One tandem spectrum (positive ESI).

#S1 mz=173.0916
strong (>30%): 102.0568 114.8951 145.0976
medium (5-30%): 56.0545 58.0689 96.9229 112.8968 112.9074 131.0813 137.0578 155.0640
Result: Mass differences fit CO to 145.0976, C2H2O to 131.0813. Best ion formula, uncertain: C7H13N2O3+. It comes off at 24 s.

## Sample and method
Source given for the study: Homo sapiens/Rattus norvegicus
Method: QTOF positive mode
Title: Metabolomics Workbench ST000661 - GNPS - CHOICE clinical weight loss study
